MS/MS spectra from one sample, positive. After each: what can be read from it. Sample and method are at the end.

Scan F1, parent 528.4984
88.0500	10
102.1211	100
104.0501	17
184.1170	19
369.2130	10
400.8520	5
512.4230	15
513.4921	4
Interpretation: Tentative composition C32H66NO4+. Much of the strong signal is not assigned to this ion. Observed at 49.7 min.

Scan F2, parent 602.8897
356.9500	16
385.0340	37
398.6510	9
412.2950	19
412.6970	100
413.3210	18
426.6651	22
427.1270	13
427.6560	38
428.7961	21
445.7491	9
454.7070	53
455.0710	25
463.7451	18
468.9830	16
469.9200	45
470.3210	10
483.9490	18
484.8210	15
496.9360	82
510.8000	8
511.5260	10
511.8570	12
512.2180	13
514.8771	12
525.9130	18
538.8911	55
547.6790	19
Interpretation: Reads as inorganic or metal-containing ion. Confidence 0.65. Observed at 49.7 min.

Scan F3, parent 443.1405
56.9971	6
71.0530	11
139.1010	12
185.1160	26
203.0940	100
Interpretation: Formula candidates: C17H23N4O10+ (score 0.19, explains 56%). Observed at 49.7 min.

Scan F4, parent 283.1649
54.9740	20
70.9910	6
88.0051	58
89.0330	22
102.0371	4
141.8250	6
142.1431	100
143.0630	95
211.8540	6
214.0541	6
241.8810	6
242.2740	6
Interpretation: Tentative composition C14H23N2O4+. A better scan would help confirm this. Much of the strong signal is not assigned to this ion. Observed at 49.7 min.

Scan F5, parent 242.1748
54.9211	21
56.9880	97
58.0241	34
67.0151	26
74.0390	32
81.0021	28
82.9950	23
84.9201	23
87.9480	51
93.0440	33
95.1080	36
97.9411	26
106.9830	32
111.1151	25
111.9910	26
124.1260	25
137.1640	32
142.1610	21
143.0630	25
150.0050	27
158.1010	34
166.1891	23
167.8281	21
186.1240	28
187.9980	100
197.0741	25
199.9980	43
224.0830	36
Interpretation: Unassigned. Observed at 49.7 min.

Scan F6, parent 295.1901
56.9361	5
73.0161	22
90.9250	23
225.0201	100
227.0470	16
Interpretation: Reads as siloxane background ion. A better scan would help confirm this. Confidence 0.93. Observed at 49.7 min.

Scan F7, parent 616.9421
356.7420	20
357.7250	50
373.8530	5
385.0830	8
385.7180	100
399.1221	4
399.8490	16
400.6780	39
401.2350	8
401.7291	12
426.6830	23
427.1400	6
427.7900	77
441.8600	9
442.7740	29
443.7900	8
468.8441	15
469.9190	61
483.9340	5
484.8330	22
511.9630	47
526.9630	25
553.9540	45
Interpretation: Reads as inorganic or metal-containing ion. Confidence 0.65. Observed at 49.7 min.

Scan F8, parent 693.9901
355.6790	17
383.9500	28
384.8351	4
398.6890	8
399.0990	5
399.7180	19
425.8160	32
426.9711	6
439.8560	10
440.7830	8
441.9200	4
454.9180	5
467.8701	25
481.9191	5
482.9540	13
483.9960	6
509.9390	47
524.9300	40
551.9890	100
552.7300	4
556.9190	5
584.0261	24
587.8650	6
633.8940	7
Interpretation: Reads as inorganic or metal-containing ion. Confidence 0.65. Observed at 49.8 min.

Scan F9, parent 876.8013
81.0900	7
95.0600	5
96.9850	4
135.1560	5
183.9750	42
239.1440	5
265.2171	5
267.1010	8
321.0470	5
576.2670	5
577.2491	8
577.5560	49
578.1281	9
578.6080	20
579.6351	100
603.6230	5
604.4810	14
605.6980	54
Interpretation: Tentative composition C55H106NO6+. Observed at 49.8 min.

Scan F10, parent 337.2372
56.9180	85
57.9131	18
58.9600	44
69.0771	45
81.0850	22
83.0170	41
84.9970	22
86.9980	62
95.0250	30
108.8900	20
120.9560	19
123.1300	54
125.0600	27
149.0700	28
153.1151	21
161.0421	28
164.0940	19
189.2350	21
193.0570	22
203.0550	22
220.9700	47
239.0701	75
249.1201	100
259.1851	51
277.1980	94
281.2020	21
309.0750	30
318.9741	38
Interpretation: Tentative composition C20H33O4+. Much of the strong signal is not assigned to this ion. Observed at 49.8 min.

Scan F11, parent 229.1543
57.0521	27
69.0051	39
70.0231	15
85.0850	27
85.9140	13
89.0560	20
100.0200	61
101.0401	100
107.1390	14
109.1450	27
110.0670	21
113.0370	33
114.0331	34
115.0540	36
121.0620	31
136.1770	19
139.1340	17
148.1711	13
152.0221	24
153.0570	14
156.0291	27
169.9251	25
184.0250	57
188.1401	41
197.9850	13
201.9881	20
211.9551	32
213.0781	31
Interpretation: Tentative composition C11H21N2O3+. A better scan would help confirm this. Much of the strong signal is not assigned to this ion. Observed at 49.8 min.

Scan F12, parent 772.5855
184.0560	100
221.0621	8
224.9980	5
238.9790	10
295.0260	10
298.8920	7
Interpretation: Tentative composition C43H83NO8P+. Observed at 49.8 min.

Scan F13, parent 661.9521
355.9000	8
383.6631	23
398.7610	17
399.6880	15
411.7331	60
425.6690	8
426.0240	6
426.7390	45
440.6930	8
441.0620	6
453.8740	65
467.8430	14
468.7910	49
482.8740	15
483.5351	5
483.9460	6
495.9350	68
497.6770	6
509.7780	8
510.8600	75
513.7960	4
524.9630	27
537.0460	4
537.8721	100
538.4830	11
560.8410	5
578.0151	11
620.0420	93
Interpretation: Reads as inorganic or metal-containing ion. Confidence 0.65. Observed at 49.8 min.

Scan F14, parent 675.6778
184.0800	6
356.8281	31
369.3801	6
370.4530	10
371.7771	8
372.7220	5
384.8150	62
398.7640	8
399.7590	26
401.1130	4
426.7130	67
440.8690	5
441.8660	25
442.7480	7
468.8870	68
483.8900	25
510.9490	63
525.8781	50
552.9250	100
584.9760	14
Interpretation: Reads as inorganic or metal-containing ion. Confidence 0.65. Observed at 49.8 min.

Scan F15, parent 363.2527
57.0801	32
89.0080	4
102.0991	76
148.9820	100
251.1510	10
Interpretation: The ion is C22H35O4+. A better scan would help confirm this. Much of the strong signal is not assigned to this ion. Observed at 49.8 min.

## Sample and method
Organism: Homo sapiens
Mass spectrometer: Orbitrap Eclipse
Sample: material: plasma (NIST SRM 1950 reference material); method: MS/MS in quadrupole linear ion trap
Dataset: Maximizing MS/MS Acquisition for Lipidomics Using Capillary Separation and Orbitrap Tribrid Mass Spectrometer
